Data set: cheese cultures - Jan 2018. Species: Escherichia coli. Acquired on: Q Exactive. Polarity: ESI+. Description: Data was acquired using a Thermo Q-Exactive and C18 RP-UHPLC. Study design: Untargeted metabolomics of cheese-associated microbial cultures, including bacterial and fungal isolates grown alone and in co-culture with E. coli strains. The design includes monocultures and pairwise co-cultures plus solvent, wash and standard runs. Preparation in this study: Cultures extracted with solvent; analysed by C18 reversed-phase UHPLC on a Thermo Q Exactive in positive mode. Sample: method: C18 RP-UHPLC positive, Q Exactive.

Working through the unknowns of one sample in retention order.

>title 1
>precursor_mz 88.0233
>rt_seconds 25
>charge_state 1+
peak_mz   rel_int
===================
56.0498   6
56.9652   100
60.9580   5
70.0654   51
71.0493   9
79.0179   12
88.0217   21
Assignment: Fragments with one fitting formula: 56.0498 C3H6N+.

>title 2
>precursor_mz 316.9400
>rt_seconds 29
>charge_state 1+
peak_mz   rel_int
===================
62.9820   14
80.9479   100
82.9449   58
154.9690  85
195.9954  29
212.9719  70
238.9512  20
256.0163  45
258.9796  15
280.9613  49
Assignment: Reads as inorganic or metal-containing ion.

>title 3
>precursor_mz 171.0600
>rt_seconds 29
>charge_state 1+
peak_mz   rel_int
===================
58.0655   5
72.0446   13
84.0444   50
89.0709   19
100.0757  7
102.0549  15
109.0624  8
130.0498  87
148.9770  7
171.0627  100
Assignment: Fragments with one fitting formula: 102.0549 C4H8NO2+, 84.0444 C4H6NO+, 72.0446 C3H6NO+, 58.0655 C3H8N+. Commonly read as 84.0444 (glutamate or glutamine fragment), though other structures fit.

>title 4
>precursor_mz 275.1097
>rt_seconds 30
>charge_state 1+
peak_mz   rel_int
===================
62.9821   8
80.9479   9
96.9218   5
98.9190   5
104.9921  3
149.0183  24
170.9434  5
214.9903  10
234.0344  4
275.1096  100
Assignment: Not annotated.

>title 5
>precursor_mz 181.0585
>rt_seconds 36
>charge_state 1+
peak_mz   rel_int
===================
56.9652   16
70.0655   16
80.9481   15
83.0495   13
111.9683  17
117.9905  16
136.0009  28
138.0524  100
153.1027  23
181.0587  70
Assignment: Losses from the precursor: HNCO to 138.0524, C2H7N to 136.0009. Fragments with one fitting formula: 83.0495 C5H7O+, 70.0655 C4H8N+. Commonly read as 70.0655 (proline immonium), though other structures fit.

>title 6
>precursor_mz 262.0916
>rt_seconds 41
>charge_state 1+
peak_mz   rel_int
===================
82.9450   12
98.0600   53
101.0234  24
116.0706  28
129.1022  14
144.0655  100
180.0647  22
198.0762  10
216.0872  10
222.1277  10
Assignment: [M+H]+ of C10H15NO7, probably 2-(3-carboxypropanoylamino)hexanedioic acid, O=C(O)CCCC(NC(=O)CCC(=O)O)C(=O)O.
Assigned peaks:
- 98.0600 = C5H8NO+
- 101.0234 = C4H5O3+
- 116.0706 = C5H10NO2+
- 144.0655 = C6H10NO3+
- 180.0647 = C9H10NO3+ (CH6O4 lost)
- 198.0762 = C9H12NO4+ (CH2O2 + H2O lost)
- 216.0872 = C9H14NO5+ (CH2O2 lost)
Structure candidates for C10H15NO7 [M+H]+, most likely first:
- 0.72 2-(3-carboxypropanoylamino)hexanedioic acid, O=C(O)CCCC(NC(=O)CCC(=O)O)C(=O)O
- 0.28 none of these

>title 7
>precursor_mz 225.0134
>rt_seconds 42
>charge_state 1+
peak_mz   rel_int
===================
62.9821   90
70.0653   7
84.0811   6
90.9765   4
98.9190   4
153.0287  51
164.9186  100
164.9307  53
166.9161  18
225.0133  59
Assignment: Reads as inorganic or metal-containing ion.

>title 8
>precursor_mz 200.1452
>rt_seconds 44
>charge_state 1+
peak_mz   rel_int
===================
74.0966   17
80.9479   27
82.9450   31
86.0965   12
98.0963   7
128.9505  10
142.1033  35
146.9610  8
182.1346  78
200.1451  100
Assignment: Losses from the precursor: H2O to 182.1346. Fragments with one fitting formula: 98.0963 C6H12N+, 86.0965 C5H12N+, 74.0966 C4H12N+. Commonly read as 86.0965 (leucine or isoleucine immonium), though other structures fit.

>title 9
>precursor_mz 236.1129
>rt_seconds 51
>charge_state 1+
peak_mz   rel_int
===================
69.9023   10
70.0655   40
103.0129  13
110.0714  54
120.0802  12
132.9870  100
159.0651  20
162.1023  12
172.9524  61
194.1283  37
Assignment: Ion formula probably C9H18NO6+. Another ion of the same compound would help confirm this.

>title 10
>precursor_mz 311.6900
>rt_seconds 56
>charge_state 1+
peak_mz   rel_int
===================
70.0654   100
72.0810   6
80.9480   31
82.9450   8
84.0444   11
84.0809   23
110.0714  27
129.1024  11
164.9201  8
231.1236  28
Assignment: Fragments with one fitting formula: 84.0809 C5H10N+, 84.0444 C4H6NO+, 72.0810 C4H10N+, 70.0654 C4H8N+. Commonly read as 84.0809 (lysine or pipecolate immonium), 70.0654 (proline immonium), though other structures fit.

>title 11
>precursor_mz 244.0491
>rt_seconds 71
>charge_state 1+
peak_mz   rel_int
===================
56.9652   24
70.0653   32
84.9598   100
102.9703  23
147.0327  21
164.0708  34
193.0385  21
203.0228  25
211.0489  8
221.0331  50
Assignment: Reads as calcium adduct ion (CaC8H14NO5+).

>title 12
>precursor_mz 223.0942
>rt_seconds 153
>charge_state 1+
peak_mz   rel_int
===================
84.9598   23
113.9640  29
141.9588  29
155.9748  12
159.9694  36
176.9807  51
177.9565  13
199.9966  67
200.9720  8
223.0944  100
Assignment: Ion formula probably C10H16NaO4+. Much of the strong signal is not assigned to this ion.

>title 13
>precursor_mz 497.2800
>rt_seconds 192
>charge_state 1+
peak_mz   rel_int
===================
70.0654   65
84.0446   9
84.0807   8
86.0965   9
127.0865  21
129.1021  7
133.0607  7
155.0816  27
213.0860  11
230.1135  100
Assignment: Fragments with one fitting formula: 155.0816 C7H11N2O2+, 129.1021 C6H13N2O+, 127.0865 C6H11N2O+, 86.0965 C5H12N+, 84.0807 C5H10N+, 84.0446 C4H6NO+, 70.0654 C4H8N+. Commonly read as 70.0654 (proline immonium), though other structures fit.

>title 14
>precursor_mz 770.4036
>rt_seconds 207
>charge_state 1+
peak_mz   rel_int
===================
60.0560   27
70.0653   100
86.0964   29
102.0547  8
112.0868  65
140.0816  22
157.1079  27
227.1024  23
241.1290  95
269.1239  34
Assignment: Fragments with one fitting formula: 157.1079 C6H13N4O+, 140.0816 C6H10N3O+, 112.0868 C5H10N3+, 102.0547 C4H8NO2+, 86.0964 C5H12N+, 70.0653 C4H8N+. Commonly read as 86.0964 (leucine or isoleucine immonium), 70.0653 (proline immonium), though other structures fit.

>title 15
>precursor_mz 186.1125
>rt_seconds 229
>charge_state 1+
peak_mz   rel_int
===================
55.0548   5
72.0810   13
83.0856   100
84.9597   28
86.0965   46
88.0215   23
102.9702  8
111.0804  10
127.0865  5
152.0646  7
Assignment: Likely formula C9H15NO3 ([M+H]+, ion C9H16NO3+).
Assigned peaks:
- 55.0548 = C4H7+
- 72.0810 = C4H10N+
- 83.0856 = C6H11+
- 86.0965 = C5H12N+
- 111.0804 = C7H11O+ (C2H5NO2 lost)

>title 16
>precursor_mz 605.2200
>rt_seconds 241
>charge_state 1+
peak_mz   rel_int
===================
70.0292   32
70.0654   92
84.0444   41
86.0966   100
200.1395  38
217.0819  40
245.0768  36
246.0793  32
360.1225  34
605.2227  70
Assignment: Fragments with one fitting formula: 86.0966 C5H12N+, 84.0444 C4H6NO+, 70.0654 C4H8N+, 70.0292 C3H4NO+. Commonly read as 86.0966 (leucine or isoleucine immonium), 84.0444 (glutamate or glutamine fragment), 70.0654 (proline immonium), though other structures fit.

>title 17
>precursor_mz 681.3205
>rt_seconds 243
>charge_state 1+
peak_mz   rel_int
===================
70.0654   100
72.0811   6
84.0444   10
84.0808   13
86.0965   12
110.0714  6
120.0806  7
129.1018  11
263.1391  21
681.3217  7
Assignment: Tentatively CC(NC(=O)C(N)C(C)C)C(=O)N1CCCC1C(=O)NC(Cc1ccccc1)C(=O)N1CCCC1C(=O)NC(CCC(=O)O)C(=O)O or a related isomer (C32H46N6O9, [M+Na]+). Class: Carboxylic acids and derivatives. Another ion of the same compound would help confirm this.
Assigned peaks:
- 70.0654 = C4H8N+
- 72.0811 = C4H10N+
- 84.0444 = C4H6NO+
- 84.0808 = C5H10N+
- 86.0965 = C5H12N+
- 110.0714 = C5H8N3+
- 120.0806 = C8H10N+
- 129.1018 = C6H13N2O+
- 263.1391 = C14H19N2O3+
- 681.3217 = C32H46N6NaO9+ (precursor)

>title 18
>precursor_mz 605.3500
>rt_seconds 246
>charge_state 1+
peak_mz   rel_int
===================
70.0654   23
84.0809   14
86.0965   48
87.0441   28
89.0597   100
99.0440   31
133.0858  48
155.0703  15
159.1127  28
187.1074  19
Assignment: Ion formula probably C26H49N6O10+.
Assigned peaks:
- 70.0654 = C4H8N+
- 84.0809 = C5H10N+
- 86.0965 = C5H12N+
- 87.0441 = C4H7O2+
- 89.0597 = C4H9O2+
- 99.0440 = C5H7O2+
- 133.0858 = C6H13O3+
- 155.0703 = C8H11O3+
- 159.1127 = C7H15N2O2+
- 187.1074 = C8H15N2O3+

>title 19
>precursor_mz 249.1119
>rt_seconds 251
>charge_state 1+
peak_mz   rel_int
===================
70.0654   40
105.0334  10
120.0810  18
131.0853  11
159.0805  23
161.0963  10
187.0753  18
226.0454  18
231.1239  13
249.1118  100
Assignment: Fragments with one fitting formula: 131.0853 C10H11+, 120.0810 C8H10N+, 70.0654 C4H8N+. Commonly read as 120.0810 (phenylalanine immonium), 70.0654 (proline immonium), though other structures fit.

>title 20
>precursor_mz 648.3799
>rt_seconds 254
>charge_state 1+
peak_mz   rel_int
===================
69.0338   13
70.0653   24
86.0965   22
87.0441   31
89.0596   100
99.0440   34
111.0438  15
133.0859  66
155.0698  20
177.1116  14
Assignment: Ion formula probably C28H58NO15+.
Assigned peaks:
- 69.0338 = C4H5O+
- 87.0441 = C4H7O2+
- 89.0596 = C4H9O2+
- 99.0440 = C5H7O2+
- 111.0438 = C6H7O2+
- 133.0859 = C6H13O3+
- 155.0698 = C8H11O3+
- 177.1116 = C8H17O4+

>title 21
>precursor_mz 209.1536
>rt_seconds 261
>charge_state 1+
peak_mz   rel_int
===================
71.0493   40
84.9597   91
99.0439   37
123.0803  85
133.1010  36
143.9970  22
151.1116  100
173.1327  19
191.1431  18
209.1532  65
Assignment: Likely formula C13H20O2 ([M+H]+, ion C13H21O2+).
Assigned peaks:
- 71.0493 = C4H7O+
- 99.0439 = C5H7O2+
- 123.0803 = C8H11O+ (C5H10O lost)
- 133.1010 = C10H13+ (C3H8O2 lost)
- 151.1116 = C10H15O+ (C3H6O lost)
- 173.1327 = C13H17+ (2 H2O lost)
- 191.1431 = C13H19O+ (H2O lost)
- 209.1532 = C13H21O2+ (precursor)
Structure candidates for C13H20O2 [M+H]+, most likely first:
- 0.10 CC(=O)C=CC12OC1(C)CCCC2(C)C
- 0.06 CC(=O)C=CC1C(C)=CC(O)CC1(C)C
- 0.84 none of these

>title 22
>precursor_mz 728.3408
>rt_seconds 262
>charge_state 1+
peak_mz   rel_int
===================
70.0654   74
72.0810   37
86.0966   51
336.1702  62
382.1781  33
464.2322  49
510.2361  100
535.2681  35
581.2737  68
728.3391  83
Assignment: Tentatively CCC(C)C(NC(=O)C1CCCN1C(=O)C(N)CCSC)C(=O)NC(CCC(N)=O)C(=O)NC(C)C(=O)NC(Cc1ccccc1)C(=O)O or a related isomer (C33H51N7O8S, [M+Na]+). Another ion of the same compound would help confirm this.
Assigned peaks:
- 70.0654 = C4H8N+
- 72.0810 = C4H10N+
- 86.0966 = C5H12N+
- 728.3391 = C33H51N7NaO8S+ (precursor)

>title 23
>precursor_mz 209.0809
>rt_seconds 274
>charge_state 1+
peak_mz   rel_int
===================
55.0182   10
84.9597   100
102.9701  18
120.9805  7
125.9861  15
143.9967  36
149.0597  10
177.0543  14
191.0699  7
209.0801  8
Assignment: Ion formula probably C11H13O4+. The call may need more than this one scan. Much of the strong signal is not assigned to this ion.

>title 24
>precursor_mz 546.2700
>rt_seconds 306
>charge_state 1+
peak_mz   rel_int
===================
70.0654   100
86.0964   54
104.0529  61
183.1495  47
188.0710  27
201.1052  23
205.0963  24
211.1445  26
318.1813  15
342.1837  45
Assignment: Fragments with one fitting formula: 86.0964 C5H12N+, 70.0654 C4H8N+. Commonly read as 86.0964 (leucine or isoleucine immonium), 70.0654 (proline immonium), though other structures fit.

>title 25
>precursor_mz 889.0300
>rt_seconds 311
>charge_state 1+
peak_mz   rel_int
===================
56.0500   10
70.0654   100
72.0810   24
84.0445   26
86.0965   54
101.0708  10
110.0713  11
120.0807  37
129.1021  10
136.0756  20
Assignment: Fragments with one fitting formula: 136.0756 C8H10NO+, 129.1021 C6H13N2O+, 120.0807 C8H10N+, 110.0713 C5H8N3+, 101.0708 C4H9N2O+, 86.0965 C5H12N+, 84.0445 C4H6NO+, 72.0810 C4H10N+, 70.0654 C4H8N+, 56.0500 C3H6N+. Commonly read as 136.0756 (tyrosine immonium), 120.0807 (phenylalanine immonium), 86.0965 (leucine or isoleucine immonium), though other structures fit.

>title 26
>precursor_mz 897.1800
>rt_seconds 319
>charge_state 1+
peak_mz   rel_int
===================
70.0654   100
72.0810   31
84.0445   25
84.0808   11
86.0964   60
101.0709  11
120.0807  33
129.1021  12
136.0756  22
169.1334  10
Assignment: Fragments with one fitting formula: 169.1334 C9H17N2O+, 136.0756 C8H10NO+, 129.1021 C6H13N2O+, 120.0807 C8H10N+, 101.0709 C4H9N2O+, 86.0964 C5H12N+, 84.0808 C5H10N+, 84.0445 C4H6NO+, 72.0810 C4H10N+, 70.0654 C4H8N+. Commonly read as 136.0756 (tyrosine immonium), 120.0807 (phenylalanine immonium), 86.0964 (leucine or isoleucine immonium), though other structures fit.

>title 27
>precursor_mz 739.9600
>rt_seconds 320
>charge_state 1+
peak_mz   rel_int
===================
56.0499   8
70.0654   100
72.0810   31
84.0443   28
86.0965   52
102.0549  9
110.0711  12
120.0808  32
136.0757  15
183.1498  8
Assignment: Fragments with one fitting formula: 136.0757 C8H10NO+, 120.0808 C8H10N+, 110.0711 C5H8N3+, 102.0549 C4H8NO2+, 86.0965 C5H12N+, 84.0443 C4H6NO+, 72.0810 C4H10N+, 70.0654 C4H8N+, 56.0499 C3H6N+. Commonly read as 120.0808 (phenylalanine immonium), 86.0965 (leucine or isoleucine immonium), 84.0443 (glutamate or glutamine fragment), though other structures fit.

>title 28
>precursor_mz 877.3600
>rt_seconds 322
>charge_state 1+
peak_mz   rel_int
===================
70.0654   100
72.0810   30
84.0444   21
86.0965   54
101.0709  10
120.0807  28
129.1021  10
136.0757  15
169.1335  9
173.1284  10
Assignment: Fragments with one fitting formula: 173.1284 C8H17N2O2+, 169.1335 C9H17N2O+, 136.0757 C8H10NO+, 129.1021 C6H13N2O+, 120.0807 C8H10N+, 101.0709 C4H9N2O+, 86.0965 C5H12N+, 84.0444 C4H6NO+, 72.0810 C4H10N+, 70.0654 C4H8N+. Commonly read as 120.0807 (phenylalanine immonium), 86.0965 (leucine or isoleucine immonium), 84.0444 (glutamate or glutamine fragment), though other structures fit.

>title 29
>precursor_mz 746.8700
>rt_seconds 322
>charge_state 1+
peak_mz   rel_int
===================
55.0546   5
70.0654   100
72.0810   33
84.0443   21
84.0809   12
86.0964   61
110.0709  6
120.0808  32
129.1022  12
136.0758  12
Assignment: Fragments with one fitting formula: 136.0758 C8H10NO+, 129.1022 C6H13N2O+, 120.0808 C8H10N+, 110.0709 C5H8N3+, 86.0964 C5H12N+, 84.0809 C5H10N+, 84.0443 C4H6NO+, 72.0810 C4H10N+, 70.0654 C4H8N+, 55.0546 C4H7+. Commonly read as 120.0808 (phenylalanine immonium), 86.0964 (leucine or isoleucine immonium), 84.0443 (glutamate or glutamine fragment), though other structures fit.

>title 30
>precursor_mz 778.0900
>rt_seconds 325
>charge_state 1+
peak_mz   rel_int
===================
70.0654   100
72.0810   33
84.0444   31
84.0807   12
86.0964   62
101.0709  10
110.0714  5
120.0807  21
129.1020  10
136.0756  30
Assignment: Fragments with one fitting formula: 136.0756 C8H10NO+, 129.1020 C6H13N2O+, 120.0807 C8H10N+, 110.0714 C5H8N3+, 101.0709 C4H9N2O+, 86.0964 C5H12N+, 84.0807 C5H10N+, 84.0444 C4H6NO+, 72.0810 C4H10N+, 70.0654 C4H8N+. Commonly read as 136.0756 (tyrosine immonium), 120.0807 (phenylalanine immonium), 86.0964 (leucine or isoleucine immonium), though other structures fit.

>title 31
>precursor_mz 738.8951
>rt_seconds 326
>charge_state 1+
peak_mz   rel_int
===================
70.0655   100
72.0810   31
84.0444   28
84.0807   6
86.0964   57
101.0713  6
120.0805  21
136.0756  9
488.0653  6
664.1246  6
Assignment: Fragments with one fitting formula: 136.0756 C8H10NO+, 120.0805 C8H10N+, 101.0713 C4H9N2O+, 86.0964 C5H12N+, 84.0807 C5H10N+, 84.0444 C4H6NO+, 72.0810 C4H10N+, 70.0655 C4H8N+. Commonly read as 120.0805 (phenylalanine immonium), 86.0964 (leucine or isoleucine immonium), 84.0444 (glutamate or glutamine fragment), though other structures fit.

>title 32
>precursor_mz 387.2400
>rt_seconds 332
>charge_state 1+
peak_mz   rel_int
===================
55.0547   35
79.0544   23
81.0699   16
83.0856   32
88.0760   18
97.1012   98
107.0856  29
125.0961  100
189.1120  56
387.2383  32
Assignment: Fragments with one fitting formula: 125.0961 C8H13O+, 107.0856 C8H11+, 97.1012 C7H13+, 88.0760 C4H10NO+, 83.0856 C6H11+, 81.0699 C6H9+, 79.0544 C6H7+, 55.0547 C4H7+. Candidate ion formulas, none certain: C19H36N2O4P+, score 0.10.

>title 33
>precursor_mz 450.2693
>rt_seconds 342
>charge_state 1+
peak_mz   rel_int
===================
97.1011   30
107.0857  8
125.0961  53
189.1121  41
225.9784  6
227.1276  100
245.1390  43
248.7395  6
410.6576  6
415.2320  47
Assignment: Ion formula probably C21H40NO9+.
Assigned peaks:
- 97.1011 = C7H13+
- 107.0857 = C8H11+
- 125.0961 = C8H13O+
- 189.1121 = C9H17O4+
- 227.1276 = C12H19O4+
- 245.1390 = C12H21O5+
- 415.2320 = C21H35O8+ (H2O + NH3 lost)

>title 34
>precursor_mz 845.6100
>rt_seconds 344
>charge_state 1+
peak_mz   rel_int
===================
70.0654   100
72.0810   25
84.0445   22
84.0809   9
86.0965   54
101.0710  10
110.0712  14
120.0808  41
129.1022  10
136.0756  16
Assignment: Fragments with one fitting formula: 136.0756 C8H10NO+, 129.1022 C6H13N2O+, 120.0808 C8H10N+, 110.0712 C5H8N3+, 101.0710 C4H9N2O+, 86.0965 C5H12N+, 84.0809 C5H10N+, 84.0445 C4H6NO+, 72.0810 C4H10N+, 70.0654 C4H8N+. Commonly read as 136.0756 (tyrosine immonium), 120.0808 (phenylalanine immonium), 86.0965 (leucine or isoleucine immonium), though other structures fit.
